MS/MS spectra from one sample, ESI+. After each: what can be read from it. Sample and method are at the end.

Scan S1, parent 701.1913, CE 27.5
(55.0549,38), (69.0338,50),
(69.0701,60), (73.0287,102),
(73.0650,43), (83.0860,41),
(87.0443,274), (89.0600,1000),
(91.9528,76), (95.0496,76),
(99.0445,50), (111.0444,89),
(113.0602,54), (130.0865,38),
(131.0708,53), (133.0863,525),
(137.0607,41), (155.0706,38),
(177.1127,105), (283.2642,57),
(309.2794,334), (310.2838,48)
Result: Candidate ion formulas, none certain: C30H37O19+, score 0.59. Top candidate: [M+H]+ of C30H36O19. If C30H37O19+: fragments: 177.1127 C8H17O4+, 137.0607 C8H9O2+, 133.0863 C6H13O3+, 131.0708 C6H11O3+, 113.0602 C6H9O2+, 111.0444 C6H7O2+, 99.0445 C5H7O2+, 95.0496 C6H7O+, 89.0600 C4H9O2+, 87.0443 C4H7O2+, 83.0860 C6H11+, 73.0650 C4H9O+, 73.0287 C3H5O2+, 69.0701 C5H9+, 69.0338 C4H5O+. The spectrum may be mixed. Elutes at 2.9 min.

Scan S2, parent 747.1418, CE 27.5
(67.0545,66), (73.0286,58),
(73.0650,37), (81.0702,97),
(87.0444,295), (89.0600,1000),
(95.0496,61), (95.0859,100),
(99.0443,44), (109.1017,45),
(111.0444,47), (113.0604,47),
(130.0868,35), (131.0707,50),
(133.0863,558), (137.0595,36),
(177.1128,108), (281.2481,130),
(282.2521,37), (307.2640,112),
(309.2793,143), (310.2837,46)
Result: Fragments with one fitting formula: 95.0859 C7H11+, 89.0600 C4H9O2+, 87.0444 C4H7O2+, 81.0702 C6H9+, 73.0286 C3H5O2+, 67.0545 C5H7+. The spectrum may be mixed. Elutes at 2.9 min.

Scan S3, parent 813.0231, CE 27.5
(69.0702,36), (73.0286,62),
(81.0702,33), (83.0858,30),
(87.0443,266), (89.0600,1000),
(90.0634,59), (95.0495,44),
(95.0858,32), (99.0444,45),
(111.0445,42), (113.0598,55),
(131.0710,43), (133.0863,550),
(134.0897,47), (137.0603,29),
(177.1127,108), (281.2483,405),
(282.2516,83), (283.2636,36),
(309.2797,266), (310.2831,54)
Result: Fragments with one fitting formula: 89.0600 C4H9O2+, 87.0443 C4H7O2+, 73.0286 C3H5O2+. The spectrum may be mixed. Elutes at 2.9 min.

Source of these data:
Organism or sample type: Mus musculus
MS platform: Thermo Q Exactive Orbitrap
Study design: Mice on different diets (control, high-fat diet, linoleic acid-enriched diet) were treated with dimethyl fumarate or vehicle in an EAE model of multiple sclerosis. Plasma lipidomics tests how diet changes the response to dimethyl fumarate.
Medium: control diet
Material: blood plasma
Treatment: vehicle
Sample: sample source: Plasma; chromatography: Reversed phase; Thermo Acclaim C30 (150 x 2.1mm,3um)
Dataset: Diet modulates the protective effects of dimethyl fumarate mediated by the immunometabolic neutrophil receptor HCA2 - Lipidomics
